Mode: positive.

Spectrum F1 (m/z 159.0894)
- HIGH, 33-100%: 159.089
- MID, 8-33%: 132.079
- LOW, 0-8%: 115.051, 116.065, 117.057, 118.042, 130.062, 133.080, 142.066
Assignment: Composition C10H11N2+; not identified further. This scan alone may not settle the call. (p = 0.91). Retention time: 1.1 min.
Annotated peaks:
  142.066 C10H8N+ (loss of NH3)
  132.079 C9H10N+ (loss of HCN)
Possible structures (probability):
  1,2,3,4-tetrahydropyrrolo[2,3-b]indole, c1ccc2c3c([nH]c2c1)NCC3 as [M+H]+: 15%
  2-amino-1-(1H-indol-3-yl)ethanol, NCC(O)c1c[nH]c2ccccc12 as [M+H-H2O]+: 3%
  something else: 82%

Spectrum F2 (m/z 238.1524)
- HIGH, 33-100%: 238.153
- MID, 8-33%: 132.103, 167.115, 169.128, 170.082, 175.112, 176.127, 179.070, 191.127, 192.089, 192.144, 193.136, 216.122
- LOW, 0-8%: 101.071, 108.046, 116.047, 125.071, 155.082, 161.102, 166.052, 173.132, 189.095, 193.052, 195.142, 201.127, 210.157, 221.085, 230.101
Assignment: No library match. Formula: undetermined. Neutral losses: CO to 210.157. Low-mass fragments fit 132.103 C6H14NO2+, 101.071 C4H9N2O+. Retention time: 1.4 min.

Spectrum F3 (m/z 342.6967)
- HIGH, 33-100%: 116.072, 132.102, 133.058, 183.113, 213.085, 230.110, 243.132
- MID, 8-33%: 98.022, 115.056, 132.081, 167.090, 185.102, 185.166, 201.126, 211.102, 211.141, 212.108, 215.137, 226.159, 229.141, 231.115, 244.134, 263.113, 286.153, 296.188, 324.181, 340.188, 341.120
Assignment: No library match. Formula: undetermined. Low-mass fragments fit 116.072 C5H10NO2+. Retention time: 2.8 min.

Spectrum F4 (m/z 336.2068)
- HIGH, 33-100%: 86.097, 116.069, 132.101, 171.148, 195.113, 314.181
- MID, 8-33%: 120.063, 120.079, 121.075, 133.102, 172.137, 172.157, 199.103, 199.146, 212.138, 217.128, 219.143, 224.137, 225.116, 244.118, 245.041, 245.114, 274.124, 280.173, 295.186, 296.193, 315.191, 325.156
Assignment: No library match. Formula: undetermined. Low-mass fragments fit 120.063 C4H10NO3+, 116.069 C5H10NO2+, 86.097 C5H12N+. Possible markers: 86.097 (leucine or isoleucine immonium). Retention time: 3.6 min.

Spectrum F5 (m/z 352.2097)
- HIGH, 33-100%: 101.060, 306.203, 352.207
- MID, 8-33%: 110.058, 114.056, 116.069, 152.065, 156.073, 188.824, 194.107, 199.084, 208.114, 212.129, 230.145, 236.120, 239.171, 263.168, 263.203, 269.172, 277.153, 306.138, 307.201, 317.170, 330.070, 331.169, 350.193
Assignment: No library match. Formula: undetermined. Neutral losses: CH2O2 to 306.203. Low-mass fragments fit 116.069 C5H10NO2+, 114.056 C5H8NO2+. Retention time: 4.5 min.

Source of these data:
Sample origin: Staphylococcus pasteuri
Mass spectrometer: maXis
Preparation in this study: Cultures in Tryptic Soy Broth, freeze-thawed to lyse cells, supernatant cleaned with Phree phospholipid removal plate using methanol, dried, resuspended in methanol with internal standard; LC-MS/MS on maXis qTOF.
Study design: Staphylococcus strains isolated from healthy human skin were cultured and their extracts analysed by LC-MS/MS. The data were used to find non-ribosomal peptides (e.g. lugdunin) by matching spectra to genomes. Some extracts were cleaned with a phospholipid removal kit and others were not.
Sample: setting: healthy human skin isolate; extract: methanol; material: bacterial culture supernatant extract; medium: Tryptic Soy Broth
Data set: Staphylococcus healthy skin isolates
